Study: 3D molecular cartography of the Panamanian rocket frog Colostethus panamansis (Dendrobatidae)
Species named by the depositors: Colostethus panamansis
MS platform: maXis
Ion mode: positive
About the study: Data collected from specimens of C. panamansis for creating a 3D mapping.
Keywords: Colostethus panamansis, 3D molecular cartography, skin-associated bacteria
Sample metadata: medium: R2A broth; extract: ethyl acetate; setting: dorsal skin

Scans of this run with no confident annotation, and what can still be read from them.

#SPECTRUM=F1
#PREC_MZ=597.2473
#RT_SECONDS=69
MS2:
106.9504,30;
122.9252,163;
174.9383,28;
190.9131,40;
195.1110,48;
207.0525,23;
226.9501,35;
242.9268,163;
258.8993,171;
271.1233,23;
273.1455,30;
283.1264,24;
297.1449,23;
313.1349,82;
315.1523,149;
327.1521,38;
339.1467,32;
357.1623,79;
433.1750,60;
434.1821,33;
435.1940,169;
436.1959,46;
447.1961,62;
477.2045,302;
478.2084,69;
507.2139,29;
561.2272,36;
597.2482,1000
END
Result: Mass differences fit 2 H2O to 561.2272, C6H10O5 to 435.1940. Formula: undetermined. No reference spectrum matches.

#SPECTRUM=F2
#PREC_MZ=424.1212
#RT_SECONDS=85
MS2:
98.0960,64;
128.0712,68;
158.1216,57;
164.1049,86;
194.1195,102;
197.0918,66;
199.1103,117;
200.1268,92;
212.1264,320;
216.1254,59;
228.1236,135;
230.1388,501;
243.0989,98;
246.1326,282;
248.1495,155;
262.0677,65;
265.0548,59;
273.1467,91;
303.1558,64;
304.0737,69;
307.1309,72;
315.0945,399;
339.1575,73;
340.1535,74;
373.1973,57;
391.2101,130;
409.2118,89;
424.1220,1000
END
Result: Mass differences fit C6H10O5 to 262.0677. By mass alone: 98.0960 C6H12N+. Ranked ion formulas (unconfirmed): C21H23NNaO5S+ 0.13. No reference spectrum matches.

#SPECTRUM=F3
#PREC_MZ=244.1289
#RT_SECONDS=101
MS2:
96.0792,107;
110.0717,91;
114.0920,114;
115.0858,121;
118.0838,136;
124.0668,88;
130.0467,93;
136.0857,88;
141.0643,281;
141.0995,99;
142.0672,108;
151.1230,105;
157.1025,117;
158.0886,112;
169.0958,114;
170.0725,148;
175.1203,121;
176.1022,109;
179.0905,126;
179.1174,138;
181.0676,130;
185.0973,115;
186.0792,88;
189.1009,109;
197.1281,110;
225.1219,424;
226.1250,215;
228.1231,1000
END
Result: Mass differences fit C2H5NO2 to 169.0958, C5H7NO3 to 115.0858. By mass alone: 115.0858 C5H11N2O+. Formula: undetermined. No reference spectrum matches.

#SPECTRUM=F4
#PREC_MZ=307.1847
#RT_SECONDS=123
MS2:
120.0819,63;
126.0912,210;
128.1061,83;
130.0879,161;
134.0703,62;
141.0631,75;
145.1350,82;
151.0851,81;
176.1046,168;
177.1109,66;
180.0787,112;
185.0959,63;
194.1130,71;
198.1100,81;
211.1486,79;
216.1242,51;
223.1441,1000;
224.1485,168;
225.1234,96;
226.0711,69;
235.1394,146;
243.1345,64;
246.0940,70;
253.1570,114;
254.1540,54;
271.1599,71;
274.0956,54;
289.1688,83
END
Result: Ion formula probably C13H27N2O6+. A better scan would help confirm this. Confidence 0.54.
Fragment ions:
- 120.0819 C8H10N+ loss of C5H17NO6
- 126.0912 C7H12NO+ loss of C6H15NO5
- 128.1061 C7H14NO+ loss of C6H13NO5
- 130.0879 C6H12NO2+ loss of C7H15NO4
- 145.1350 C7H17N2O+ loss of C6H10O5
- 151.0851 C8H11N2O+ loss of C5H16O5
- 216.1242 C10H18NO4+ loss of C3H9NO2
- 223.1441 C12H19N2O2+ loss of CH8O4
- 225.1234 C11H17N2O3+ loss of C2H10O3
- 243.1345 C11H19N2O4+ loss of C2H8O2
- 253.1570 C13H21N2O3+ loss of 3 H2O

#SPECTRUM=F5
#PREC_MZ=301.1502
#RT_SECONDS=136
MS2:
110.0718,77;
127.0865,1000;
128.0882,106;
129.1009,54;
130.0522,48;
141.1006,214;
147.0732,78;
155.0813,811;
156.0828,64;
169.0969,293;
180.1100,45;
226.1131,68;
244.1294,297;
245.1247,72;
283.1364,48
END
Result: Ion C12H21N4O5+, likely [M+H]+ of C12H20N4O5; structure open. Confidence 0.81.
Fragment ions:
- 110.0718 C5H8N3+ loss of C7H13NO5
- 127.0865 C6H11N2O+ loss of C6H10N2O4
- 129.1009 C6H13N2O+ loss of C6H8N2O4
- 141.1006 C7H13N2O+ loss of C5H8N2O4
- 155.0813 C7H11N2O2+ loss of C5H10N2O3
- 169.0969 C8H13N2O2+ loss of C4H8N2O3
- 244.1294 C10H18N3O4+ loss of C2H3NO
- 245.1247 C9H17N4O4+ loss of C3H4O

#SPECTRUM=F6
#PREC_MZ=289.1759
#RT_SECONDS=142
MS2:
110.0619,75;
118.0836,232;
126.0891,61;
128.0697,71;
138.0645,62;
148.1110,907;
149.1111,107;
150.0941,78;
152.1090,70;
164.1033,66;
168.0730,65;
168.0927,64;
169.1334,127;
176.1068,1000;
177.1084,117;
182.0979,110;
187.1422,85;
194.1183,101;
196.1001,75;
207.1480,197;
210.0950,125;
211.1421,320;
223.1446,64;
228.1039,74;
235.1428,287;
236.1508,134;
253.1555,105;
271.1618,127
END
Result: Mass differences fit 2 H2O to 253.1555, 3 H2O to 235.1428. Ranked ion formulas (unconfirmed): C13H25N2O5+ 0.86. If right, neutral C13H24N2O5, [M+H]+. If C13H25N2O5+: fragment formulas: 253.1555 C13H21N2O3+, 236.1508 C10H22NO5+, 235.1428 C13H19N2O2+, 223.1446 C12H19N2O2+, 211.1421 C11H19N2O2+, 207.1480 C12H19N2O+, 194.1183 C11H16NO2+, 187.1422 C9H19N2O2+, 176.1068 C11H14NO+, 169.1334 C9H17N2O+, 148.1110 C10H14N+, 128.0697 C6H10NO2+, 110.0619 C6H8NO+. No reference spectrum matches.

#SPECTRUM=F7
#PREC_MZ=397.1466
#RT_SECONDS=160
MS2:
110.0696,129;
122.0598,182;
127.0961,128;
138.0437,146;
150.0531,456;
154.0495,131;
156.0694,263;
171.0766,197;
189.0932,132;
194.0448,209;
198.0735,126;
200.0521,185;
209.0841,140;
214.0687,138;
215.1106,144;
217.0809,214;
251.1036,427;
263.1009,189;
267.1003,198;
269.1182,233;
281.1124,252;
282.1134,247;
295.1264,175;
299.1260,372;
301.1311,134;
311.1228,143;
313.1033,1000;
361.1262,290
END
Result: Mass differences fit 2 H2O to 361.1262, C6H12O6 to 217.0809. Formula: undetermined. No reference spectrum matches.

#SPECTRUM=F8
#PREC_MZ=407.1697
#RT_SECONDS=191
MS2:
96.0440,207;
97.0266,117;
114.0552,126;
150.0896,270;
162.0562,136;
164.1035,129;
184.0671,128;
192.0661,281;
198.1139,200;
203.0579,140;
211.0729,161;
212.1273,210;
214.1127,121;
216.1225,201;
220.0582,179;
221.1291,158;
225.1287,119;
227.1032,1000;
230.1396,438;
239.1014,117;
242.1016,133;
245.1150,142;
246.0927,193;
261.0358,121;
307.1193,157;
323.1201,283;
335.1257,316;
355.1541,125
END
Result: Mass differences fit C6H10O5 to 245.1150, C6H12O6 to 227.1032. Formula: undetermined. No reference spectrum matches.

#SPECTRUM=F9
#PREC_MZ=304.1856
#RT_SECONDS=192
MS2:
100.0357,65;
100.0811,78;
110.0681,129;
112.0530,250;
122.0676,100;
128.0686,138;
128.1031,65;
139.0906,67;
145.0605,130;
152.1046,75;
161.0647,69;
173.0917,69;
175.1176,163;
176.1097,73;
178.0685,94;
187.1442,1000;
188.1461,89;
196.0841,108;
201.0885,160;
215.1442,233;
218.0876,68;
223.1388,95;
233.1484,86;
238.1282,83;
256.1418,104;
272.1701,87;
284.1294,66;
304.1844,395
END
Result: Ranked ion formulas (unconfirmed): C13H26N3O5+ 0.08. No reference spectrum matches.

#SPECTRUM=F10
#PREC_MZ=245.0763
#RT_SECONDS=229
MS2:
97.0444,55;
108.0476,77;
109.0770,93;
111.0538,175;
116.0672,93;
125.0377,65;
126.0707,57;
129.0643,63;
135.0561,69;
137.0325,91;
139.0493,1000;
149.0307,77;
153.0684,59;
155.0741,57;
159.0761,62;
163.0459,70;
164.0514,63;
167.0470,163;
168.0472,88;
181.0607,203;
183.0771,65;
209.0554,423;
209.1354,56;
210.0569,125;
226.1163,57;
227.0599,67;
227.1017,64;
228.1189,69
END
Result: Ion formula probably C9H13N2O6+. Confidence 0.87.
Fragment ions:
- 109.0770 C6H9N2+ loss of C3H4O6
- 111.0538 C5H7N2O+ loss of C4H6O5
- 129.0643 C5H9N2O2+ loss of C4H4O4
- 135.0561 C7H7N2O+ loss of C2H6O5
- 139.0493 C6H7N2O2+ loss of C3H6O4
- 159.0761 C6H11N2O3+ loss of C3H2O3
- 167.0470 C7H7N2O3+ loss of C2H6O3
- 181.0607 C8H9N2O3+ loss of CH2O2 + H2O
- 183.0771 C8H11N2O3+ loss of CH2O3
- 209.0554 C9H9N2O4+ loss of 2 H2O
Structure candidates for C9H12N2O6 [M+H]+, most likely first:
- 0.25 Pseudouridine, O=c1[nH]cc(C2OC(CO)C(O)C2O)c(=O)[nH]1
- 0.75 not listed

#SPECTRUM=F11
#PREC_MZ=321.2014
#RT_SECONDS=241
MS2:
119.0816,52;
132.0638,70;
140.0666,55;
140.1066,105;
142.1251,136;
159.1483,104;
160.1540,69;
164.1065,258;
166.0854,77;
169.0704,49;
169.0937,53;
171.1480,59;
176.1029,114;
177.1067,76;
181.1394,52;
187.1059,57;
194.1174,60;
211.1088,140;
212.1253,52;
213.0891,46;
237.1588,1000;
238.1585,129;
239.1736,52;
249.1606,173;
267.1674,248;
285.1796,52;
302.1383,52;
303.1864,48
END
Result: Mass differences fit 3 H2O to 267.1674, C6H10O5 to 159.1483. By mass alone: 160.1540 C6H18N5+, 132.0638 C5H10NO3+. Ranked ion formulas (unconfirmed): C14H29N2O6+ 0.14. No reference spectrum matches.

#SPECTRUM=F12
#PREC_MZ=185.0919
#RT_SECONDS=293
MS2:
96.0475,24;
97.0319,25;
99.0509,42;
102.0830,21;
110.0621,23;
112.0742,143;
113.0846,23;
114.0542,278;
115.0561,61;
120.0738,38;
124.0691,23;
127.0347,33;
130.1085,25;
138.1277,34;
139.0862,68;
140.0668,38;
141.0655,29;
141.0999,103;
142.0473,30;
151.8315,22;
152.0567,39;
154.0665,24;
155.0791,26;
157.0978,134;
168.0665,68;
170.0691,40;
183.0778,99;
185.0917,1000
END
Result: Ion C8H13N2O3+, likely [M+H]+ of C8H12N2O3; structure open. Confidence 0.80.
Fragment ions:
- 112.0742 C6H10NO+ loss of C2H3NO2
- 114.0542 C5H8NO2+ loss of C3H5NO
- 139.0862 C7H11N2O+ loss of CH2O2
- 141.0655 C6H9N2O2+ loss of C2H4O
- 157.0978 C7H13N2O2+ loss of CO
- 168.0665 C8H10NO3+ loss of NH3
- 185.0917 C8H13N2O3+ precursor

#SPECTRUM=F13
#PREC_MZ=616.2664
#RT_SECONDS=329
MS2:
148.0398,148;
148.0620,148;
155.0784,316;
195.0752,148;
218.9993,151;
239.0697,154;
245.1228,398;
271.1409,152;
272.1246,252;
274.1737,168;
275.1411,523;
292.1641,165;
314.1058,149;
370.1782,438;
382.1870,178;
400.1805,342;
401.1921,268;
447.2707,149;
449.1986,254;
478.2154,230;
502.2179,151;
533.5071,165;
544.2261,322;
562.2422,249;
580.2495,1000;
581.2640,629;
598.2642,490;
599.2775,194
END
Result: Mass differences fit 2 H2O to 580.2495, C12H20O10 to 292.1641. Formula: undetermined. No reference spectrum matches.

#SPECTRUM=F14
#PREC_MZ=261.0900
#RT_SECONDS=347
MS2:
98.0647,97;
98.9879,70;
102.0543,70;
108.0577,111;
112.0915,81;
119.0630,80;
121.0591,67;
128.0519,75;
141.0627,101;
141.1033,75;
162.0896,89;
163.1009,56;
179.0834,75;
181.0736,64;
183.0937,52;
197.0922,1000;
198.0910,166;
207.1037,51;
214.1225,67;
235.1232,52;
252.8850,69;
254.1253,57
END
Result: By mass alone: 102.0543 C4H8NO2+. Ranked ion formulas (unconfirmed): C10H17N2O4S+ 0.18. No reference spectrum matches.

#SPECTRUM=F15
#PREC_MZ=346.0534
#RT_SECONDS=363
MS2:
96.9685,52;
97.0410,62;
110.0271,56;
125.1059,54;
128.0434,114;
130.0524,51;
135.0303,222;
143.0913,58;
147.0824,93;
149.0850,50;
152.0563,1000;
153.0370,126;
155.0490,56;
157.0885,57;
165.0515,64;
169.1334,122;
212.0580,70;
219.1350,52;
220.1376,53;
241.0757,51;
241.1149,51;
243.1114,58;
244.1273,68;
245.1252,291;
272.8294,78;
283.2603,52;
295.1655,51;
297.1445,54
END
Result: Ion formula probably C10H13N5O7P+. Class: Purine nucleotides. Confidence 0.63.
Fragment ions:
- 96.9685 H2O4P+
- 125.1059 C7H13N2+
Structure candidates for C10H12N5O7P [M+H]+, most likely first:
- 0.30 NC1=NC(=O)C2N=CN(C3OC4COP(=O)(O)OC4C3O)C2=N1
- 0.70 not listed

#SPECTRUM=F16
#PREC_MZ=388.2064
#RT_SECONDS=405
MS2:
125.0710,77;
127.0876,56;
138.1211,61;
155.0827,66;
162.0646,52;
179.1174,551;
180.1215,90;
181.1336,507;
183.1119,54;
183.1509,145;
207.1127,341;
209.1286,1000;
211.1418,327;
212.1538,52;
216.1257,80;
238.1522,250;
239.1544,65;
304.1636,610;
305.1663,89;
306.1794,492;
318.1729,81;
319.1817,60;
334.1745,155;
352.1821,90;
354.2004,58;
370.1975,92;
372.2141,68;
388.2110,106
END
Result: Mass differences fit 3 H2O to 334.1745. Ranked ion formulas (unconfirmed): C21H30N3O2S+ 0.19. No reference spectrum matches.

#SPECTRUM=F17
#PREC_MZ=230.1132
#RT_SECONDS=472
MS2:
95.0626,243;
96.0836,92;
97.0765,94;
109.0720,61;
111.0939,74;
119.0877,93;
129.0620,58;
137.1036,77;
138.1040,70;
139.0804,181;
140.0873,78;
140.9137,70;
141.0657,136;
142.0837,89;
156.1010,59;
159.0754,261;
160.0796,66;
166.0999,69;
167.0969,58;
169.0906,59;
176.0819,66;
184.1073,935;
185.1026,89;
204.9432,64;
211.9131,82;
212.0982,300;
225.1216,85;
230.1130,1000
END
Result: Ion C9H16N3O4+, likely [M+H]+ of C9H15N3O4; structure open. Class: Carboxylic acids and derivatives. Confidence 0.80.
Fragment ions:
- 97.0765 C5H9N2+ loss of C4H7NO4
- 138.1040 C7H12N3+ loss of C2H4O4
- 141.0657 C6H9N2O2+ loss of C3H7NO2
- 156.1010 C8H14NO2+ loss of CH2N2O2
- 159.0754 C6H11N2O3+ loss of C3H5NO
- 176.0819 C9H10N3O+ loss of 3 H2O
- 184.1073 C8H14N3O2+ loss of CH2O2
- 230.1130 C9H16N3O4+ precursor

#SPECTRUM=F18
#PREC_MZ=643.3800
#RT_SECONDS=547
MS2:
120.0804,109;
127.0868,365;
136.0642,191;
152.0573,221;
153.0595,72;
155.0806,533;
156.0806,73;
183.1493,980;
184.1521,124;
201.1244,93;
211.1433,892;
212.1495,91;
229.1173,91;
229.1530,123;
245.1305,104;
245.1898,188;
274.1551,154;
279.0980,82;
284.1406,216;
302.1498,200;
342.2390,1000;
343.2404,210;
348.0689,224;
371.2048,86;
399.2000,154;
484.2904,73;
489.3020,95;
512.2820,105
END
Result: [M+H]+ of C33H50N6O7; a weak lead is CCC(C)C(NC(=O)C1CCCN1C(=O)C(Cc1ccccc1)NC(=O)C1CCCN1C(=O)CN)C(=O)NC(CC(C)C)C(=O)O or something close to it. Class: Polypeptides. Confidence 0.50.
Fragment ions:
- 120.0804 C8H10N+
- 127.0868 C6H11N2O+
- 152.0573 C5H6N5O+
- 155.0806 C7H11N2O2+
- 156.0806 C11H10N+
- 183.1493 C10H19N2O+
- 201.1244 C9H17N2O3+
- 211.1433 C11H19N2O2+
- 229.1530 C11H21N2O3+
- 245.1898 C17H25O+
- 274.1551 C15H20N3O2+
- 302.1498 C16H20N3O3+
- 512.2820 C27H38N5O5+ loss of C6H13NO2
Structure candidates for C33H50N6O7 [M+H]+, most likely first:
- 0.09 CCC(C)C(NC(=O)C(NC(=O)C1CCCN1C(=O)C(Cc1ccccc1)NC(=O)C1CCCN1C(=O)CN)C(C)CC)C(=O)O
- 0.03 CCC(C)C(NC(=O)C1CCCN1C(=O)C(Cc1ccccc1)NC(=O)C1CCCN1C(=O)CN)C(=O)NC(CC(C)C)C(=O)O
- 0.88 not listed

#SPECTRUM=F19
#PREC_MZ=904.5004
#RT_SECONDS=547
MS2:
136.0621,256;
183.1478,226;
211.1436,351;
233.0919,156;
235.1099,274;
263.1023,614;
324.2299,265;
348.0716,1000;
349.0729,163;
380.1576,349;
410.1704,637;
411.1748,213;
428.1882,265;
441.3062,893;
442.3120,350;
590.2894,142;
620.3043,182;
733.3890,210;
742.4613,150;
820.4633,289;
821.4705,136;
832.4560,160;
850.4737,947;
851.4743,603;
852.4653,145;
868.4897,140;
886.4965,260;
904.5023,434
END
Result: Mass differences fit H2O to 886.4965, 3 H2O to 850.4737. Formula: undetermined. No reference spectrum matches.
